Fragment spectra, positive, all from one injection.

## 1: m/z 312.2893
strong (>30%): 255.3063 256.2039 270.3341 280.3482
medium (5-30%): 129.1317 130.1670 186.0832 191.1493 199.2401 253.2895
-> Composition C19H38NO2+; not identified further. Observed at 1345 s.

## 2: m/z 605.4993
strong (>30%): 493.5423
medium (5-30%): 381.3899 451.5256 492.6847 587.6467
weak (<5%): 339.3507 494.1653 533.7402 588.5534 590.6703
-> Reads as inorganic or metal-containing ion. This scan alone may not settle the call. Observed at 1341 s.

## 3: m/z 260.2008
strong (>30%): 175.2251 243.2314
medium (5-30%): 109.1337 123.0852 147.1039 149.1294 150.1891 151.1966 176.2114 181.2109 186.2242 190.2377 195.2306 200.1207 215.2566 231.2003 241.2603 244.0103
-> Ion formula probably C17H26NO+. Observed at 1347 s.

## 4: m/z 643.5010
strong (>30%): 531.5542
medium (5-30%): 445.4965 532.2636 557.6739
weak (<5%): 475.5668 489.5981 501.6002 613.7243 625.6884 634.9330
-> Reads as inorganic or metal-containing ion. This scan alone may not settle the call. Observed at 1339 s.

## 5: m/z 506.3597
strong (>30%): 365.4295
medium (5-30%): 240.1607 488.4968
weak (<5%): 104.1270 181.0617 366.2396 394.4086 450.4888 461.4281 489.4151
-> Composition C26H53NO6P+; not identified further. This scan alone may not settle the call. Observed at 1347 s.

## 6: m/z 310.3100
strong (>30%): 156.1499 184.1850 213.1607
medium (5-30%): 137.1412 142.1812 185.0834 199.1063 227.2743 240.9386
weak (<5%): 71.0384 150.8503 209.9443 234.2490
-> Ion formula probably C20H40NO+. Much of the strong signal is not assigned to this ion. Observed at 1346 s.

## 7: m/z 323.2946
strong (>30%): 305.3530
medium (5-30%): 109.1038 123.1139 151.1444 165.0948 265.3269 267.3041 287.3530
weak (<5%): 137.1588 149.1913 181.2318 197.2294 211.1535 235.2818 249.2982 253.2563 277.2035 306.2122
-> Composition C21H39O2+; not identified further. This scan alone may not settle the call. Much of the strong signal is not assigned to this ion. Observed at 1340 s.

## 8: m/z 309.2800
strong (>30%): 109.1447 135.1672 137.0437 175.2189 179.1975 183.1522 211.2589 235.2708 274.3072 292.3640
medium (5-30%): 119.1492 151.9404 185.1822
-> Composition C20H37O2+; not identified further. This scan alone may not settle the call. Much of the strong signal is not assigned to this ion. Observed at 1353 s.

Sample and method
Organism or sample type: Homo sapiens
Acquired on: LTQ Orbitrap Velos
Preparation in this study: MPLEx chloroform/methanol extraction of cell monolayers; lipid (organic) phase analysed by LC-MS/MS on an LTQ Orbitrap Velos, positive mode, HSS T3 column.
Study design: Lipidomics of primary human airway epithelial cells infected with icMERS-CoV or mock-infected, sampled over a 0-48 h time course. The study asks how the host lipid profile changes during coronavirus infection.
Treatment: icMERS-CoV infection
Material: primary human airway epithelial cells
Time: 24 h
Method: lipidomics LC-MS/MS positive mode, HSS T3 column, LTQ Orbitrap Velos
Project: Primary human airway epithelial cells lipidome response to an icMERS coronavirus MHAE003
